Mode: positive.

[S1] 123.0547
peaks = [(123.0549, 999, "C6H7N2O+ (precursor)"), (80.0491, 332, "C5H6N+ loss of HNCO"), (78.0337, 132, "C5H4N+ loss of CH3NO"), (96.0439, 53, "C5H6NO+ loss of HCN")]
-> [M+H]+ of C6H6N2O; probably Nicotinamide, NC(=O)c1cccnc1 or a near isomer. Estimated probability 0.73. RT = 259 s.
Candidates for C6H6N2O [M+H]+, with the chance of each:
- Nicotinamide, NC(=O)c1cccnc1, p=0.45
- not listed, p=0.55

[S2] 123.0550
peaks = [(123.0551, 999, "C6H7N2O+ (precursor)"), (80.0492, 454, "C5H6N+ loss of HNCO"), (78.0336, 141, "C5H4N+ loss of CH3NO"), (96.0433, 47, "C5H6NO+ loss of HCN")]
-> [M+H]+ of C6H6N2O; probably Nicotinamide, NC(=O)c1cccnc1 or a near isomer. Likely class: Pyridines and derivatives. Estimated probability 0.73. RT = 458 s.
Candidates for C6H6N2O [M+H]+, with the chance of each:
- Nicotinamide, NC(=O)c1cccnc1, p=0.45
- not listed, p=0.55

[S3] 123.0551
peaks = [(123.0552, 999, "C6H7N2O+ (precursor)"), (80.0491, 392, "C5H6N+ loss of HNCO"), (78.0337, 131, "C5H4N+ loss of CH3NO"), (96.0444, 52, "C5H6NO+ loss of HCN")]
-> [M+H]+ of C6H6N2O; probably Nicotinamide, NC(=O)c1cccnc1 or a near isomer. Likely class: Pyridines and derivatives. Estimated probability 0.73. RT = 621 s.
Candidates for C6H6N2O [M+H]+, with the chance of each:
- Nicotinamide, NC(=O)c1cccnc1, p=0.45
- not listed, p=0.55

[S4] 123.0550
peaks = [(123.0550, 999, "C6H7N2O+ (precursor)"), (80.0491, 380, "C5H6N+ loss of HNCO"), (78.0335, 149, "C5H4N+ loss of CH3NO"), (96.0441, 55, "C5H6NO+ loss of HCN")]
-> [M+H]+ of C6H6N2O; probably Nicotinamide, NC(=O)c1cccnc1 or a near isomer. Likely class: Pyridines and derivatives. Estimated probability 0.73. RT = 651 s.
Candidates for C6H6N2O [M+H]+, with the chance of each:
- Nicotinamide, NC(=O)c1cccnc1, p=0.45
- not listed, p=0.55

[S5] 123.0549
peaks = [(123.0553, 999, "C6H7N2O+ (precursor)"), (80.0491, 315, "C5H6N+ loss of HNCO"), (78.0335, 131, "C5H4N+ loss of CH3NO")]
-> [M+H]+ of C6H6N2O; probably Nicotinamide, NC(=O)c1cccnc1 or a near isomer. Estimated probability 0.80. RT = 681 s.
Candidates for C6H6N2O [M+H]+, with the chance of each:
- Nicotinamide, NC(=O)c1cccnc1, p=0.47
- not listed, p=0.53

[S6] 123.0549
peaks = [(123.0551, 999, "C6H7N2O+ (precursor)"), (80.0492, 405, "C5H6N+ loss of HNCO"), (78.0336, 165, "C5H4N+ loss of CH3NO"), (96.0445, 53, "C5H6NO+ loss of HCN")]
-> [M+H]+ of C6H6N2O; probably Nicotinamide, NC(=O)c1cccnc1 or a near isomer. Likely class: Pyridines and derivatives. Estimated probability 0.73. RT = 726 s.
Candidates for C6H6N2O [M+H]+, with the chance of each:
- Nicotinamide, NC(=O)c1cccnc1, p=0.45
- not listed, p=0.55

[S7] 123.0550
peaks = [(123.0554, 999, "C6H7N2O+ (precursor)"), (80.0494, 310, "C5H6N+ loss of HNCO"), (78.0330, 122, "C5H4N+ loss of CH3NO"), (96.0441, 48, "C5H6NO+ loss of HCN")]
-> [M+H]+ of C6H6N2O; probably Nicotinamide, NC(=O)c1cccnc1 or a near isomer. Likely class: Pyridines and derivatives. Estimated probability 0.73. RT = 785 s.
Candidates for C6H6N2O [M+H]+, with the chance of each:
- Nicotinamide, NC(=O)c1cccnc1, p=0.45
- not listed, p=0.55

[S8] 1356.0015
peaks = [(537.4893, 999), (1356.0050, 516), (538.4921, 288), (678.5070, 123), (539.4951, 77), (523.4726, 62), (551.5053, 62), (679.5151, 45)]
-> The ion is C72H145N2O16P2+. Another ion of the same compound would help confirm this. Some main peaks are unassigned, so the spectrum may be mixed. RT = 1002 s

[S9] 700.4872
peaks = [(700.4877, 999, "C36H72NNaO8P+ (precursor)"), (120.9660, 781), (164.0082, 698, "C2H8NNaO4P+"), (563.5011, 254, "C34H68NaO4+ loss of C2H4NO4P"), (95.0858, 203, "C7H11+"), (537.4890, 184), (109.1007, 170, "C8H13+"), (123.1165, 110), (81.0698, 104, "C6H9+"), (97.1009, 88, "C7H13+")]
-> The ion is C36H72NNaO8P+. Estimated probability 0.97. RT = 1026 s

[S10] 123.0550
peaks = [(123.0551, 999, "C6H7N2O+ (precursor)"), (80.0493, 302, "C5H6N+ loss of HNCO"), (78.0335, 112, "C5H4N+ loss of CH3NO"), (96.0441, 52, "C5H6NO+ loss of HCN")]
-> [M+H]+ of C6H6N2O; probably Nicotinamide, NC(=O)c1cccnc1 or a near isomer. Likely class: Pyridines and derivatives. Estimated probability 0.73. RT = 1056 s.
Candidates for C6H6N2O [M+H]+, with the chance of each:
- Nicotinamide, NC(=O)c1cccnc1, p=0.45
- not listed, p=0.55

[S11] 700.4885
peaks = [(700.4872, 999, "C36H72NNaO8P+ (precursor)"), (120.9657, 504), (164.0079, 429, "C2H8NNaO4P+"), (563.5029, 354), (537.4896, 153), (95.0851, 147, "C7H11+"), (109.1005, 95, "C8H13+"), (123.1166, 90), (81.0699, 77, "C6H9+"), (111.1156, 71, "C8H15+")]
-> The ion is C36H72NNaO8P+. Likely class: Glycerophospholipids. Estimated probability 0.97. RT = 1056 s

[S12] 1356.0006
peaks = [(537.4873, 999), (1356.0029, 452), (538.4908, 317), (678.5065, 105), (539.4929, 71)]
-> The ion is C72H145N2O16P2+. Another ion of the same compound would help confirm this. Some main peaks are unassigned, so the spectrum may be mixed. RT = 1063 s

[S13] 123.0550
peaks = [(123.0551, 999, "C6H7N2O+ (precursor)"), (80.0493, 297, "C5H6N+ loss of HNCO"), (78.0334, 162, "C5H4N+ loss of CH3NO"), (96.0443, 42, "C5H6NO+ loss of HCN")]
-> [M+H]+ of C6H6N2O; probably Nicotinamide, NC(=O)c1cccnc1 or a near isomer. Estimated probability 0.73. RT = 1098 s.
Candidates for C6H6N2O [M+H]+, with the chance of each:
- Nicotinamide, NC(=O)c1cccnc1, p=0.45
- not listed, p=0.55

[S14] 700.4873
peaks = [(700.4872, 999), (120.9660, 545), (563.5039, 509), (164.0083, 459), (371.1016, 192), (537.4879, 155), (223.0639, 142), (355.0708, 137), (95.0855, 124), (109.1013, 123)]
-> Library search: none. No formula scored well. Fragments with one fitting formula: 109.1013 C8H13+, 95.0855 C7H11+. RT = 1118 s

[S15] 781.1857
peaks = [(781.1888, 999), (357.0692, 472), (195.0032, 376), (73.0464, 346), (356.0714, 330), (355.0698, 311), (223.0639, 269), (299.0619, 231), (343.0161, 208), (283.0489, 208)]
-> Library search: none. No formula scored well. RT = 1176 s

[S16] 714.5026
peaks = [(714.5033, 999, "C37H74NNaO8P+ (precursor)"), (120.9658, 881), (164.0080, 838, "C2H8NNaO4P+"), (551.5032, 224), (95.0850, 220, "C7H11+"), (577.5180, 144, "C35H70NaO4+ loss of C2H4NO4P"), (109.1009, 140, "C8H13+"), (81.0689, 101, "C6H9+"), (552.5061, 91), (111.1162, 89, "C8H15+")]
-> The ion is C37H74NNaO8P+. Estimated probability 0.98. RT = 1184 s

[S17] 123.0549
peaks = [(123.0550, 999, "C6H7N2O+ (precursor)"), (80.0489, 283, "C5H6N+ loss of HNCO"), (78.0335, 128, "C5H4N+ loss of CH3NO")]
-> [M+H]+ of C6H6N2O; probably Nicotinamide, NC(=O)c1cccnc1 or a near isomer. Likely class: Pyridines and derivatives. Estimated probability 0.80. RT = 1206 s.
Candidates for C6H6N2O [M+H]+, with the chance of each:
- Nicotinamide, NC(=O)c1cccnc1, p=0.47
- not listed, p=0.53

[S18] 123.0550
peaks = [(123.0550, 999, "C6H7N2O+ (precursor)"), (80.0491, 292, "C5H6N+ loss of HNCO"), (78.0339, 111, "C5H4N+ loss of CH3NO"), (96.0439, 37, "C5H6NO+ loss of HCN")]
-> [M+H]+ of C6H6N2O; probably Nicotinamide, NC(=O)c1cccnc1 or a near isomer. Likely class: Pyridines and derivatives. Estimated probability 0.73. RT = 1235 s.
Candidates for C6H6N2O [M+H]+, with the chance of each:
- Nicotinamide, NC(=O)c1cccnc1, p=0.45
- not listed, p=0.55

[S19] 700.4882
peaks = [(120.9658, 999), (164.0080, 869, "C2H8NNaO4P+"), (537.4879, 227), (95.0852, 183, "C7H11+"), (700.4866, 177, "C36H72NNaO8P+ (precursor)"), (109.1006, 147, "C8H13+"), (81.0692, 124, "C6H9+"), (83.0851, 110, "C6H11+"), (97.1009, 95, "C7H13+"), (538.4920, 89)]
-> The ion is C36H72NNaO8P+. Likely class: Glycerophospholipids. Estimated probability 0.97. RT = 1238 s

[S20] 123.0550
peaks = [(123.0550, 999, "C6H7N2O+ (precursor)"), (80.0492, 225, "C5H6N+ loss of HNCO"), (78.0334, 125, "C5H4N+ loss of CH3NO"), (96.0435, 52, "C5H6NO+ loss of HCN")]
-> [M+H]+ of C6H6N2O; probably Nicotinamide, NC(=O)c1cccnc1 or a near isomer. Likely class: Pyridines and derivatives. Estimated probability 0.73. RT = 1268 s.
Candidates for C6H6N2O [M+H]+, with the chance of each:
- Nicotinamide, NC(=O)c1cccnc1, p=0.45
- not listed, p=0.55

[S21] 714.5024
peaks = [(714.5010, 999, "C37H74NNaO8P+ (precursor)"), (120.9656, 978), (164.0082, 891, "C2H8NNaO4P+"), (551.5028, 214), (95.0849, 143, "C7H11+"), (109.1009, 110, "C8H13+"), (97.1013, 109, "C7H13+"), (123.1161, 90), (552.5056, 84), (83.0848, 83, "C6H11+")]
-> The ion is C37H74NNaO8P+. Likely class: Glycerophospholipids. Estimated probability 0.98. RT = 1270 s

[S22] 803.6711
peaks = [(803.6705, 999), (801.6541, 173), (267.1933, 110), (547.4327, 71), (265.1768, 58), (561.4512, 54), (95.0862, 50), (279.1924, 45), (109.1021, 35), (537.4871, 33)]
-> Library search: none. No formula scored well. Fragments with one fitting formula: 109.1021 C8H13+, 95.0862 C7H11+. RT = 1319 s

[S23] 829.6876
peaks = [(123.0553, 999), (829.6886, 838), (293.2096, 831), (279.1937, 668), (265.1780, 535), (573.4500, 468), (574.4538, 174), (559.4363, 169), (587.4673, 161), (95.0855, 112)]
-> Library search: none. No formula scored well. Fragments with one fitting formula: 95.0855 C7H11+. RT = 1325 s

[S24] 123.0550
peaks = [(123.0554, 999, "C6H7N2O+ (precursor)"), (80.0491, 301, "C5H6N+ loss of HNCO"), (78.0331, 159, "C5H4N+ loss of CH3NO"), (96.0448, 49, "C5H6NO+ loss of HCN")]
-> [M+H]+ of C6H6N2O; probably Nicotinamide, NC(=O)c1cccnc1 or a near isomer. Likely class: Pyridines and derivatives. Estimated probability 0.73. RT = 1326 s.
Candidates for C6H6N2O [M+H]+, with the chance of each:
- Nicotinamide, NC(=O)c1cccnc1, p=0.45
- not listed, p=0.55

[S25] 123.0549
peaks = [(123.0548, 999, "C6H7N2O+ (precursor)"), (80.0491, 286, "C5H6N+ loss of HNCO"), (78.0333, 170, "C5H4N+ loss of CH3NO"), (72.9367, 121), (81.9374, 54)]
-> [M+H]+ of C6H6N2O; best candidate, uncertain: Nicotinamide, NC(=O)c1cccnc1. Likely class: Pyridines and derivatives. Estimated probability 0.68. RT = 1411 s.
Candidates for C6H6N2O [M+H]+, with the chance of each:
- Nicotinamide, NC(=O)c1cccnc1, p=0.68
- Isonicotinamide, NC(=O)c1ccncc1, p=0.04
- not listed, p=0.28

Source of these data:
Acquired on: impact
Run type: blank
Title: Burkholderia trimethoprim LB
Keywords: Burkholderia, Trimethoprim
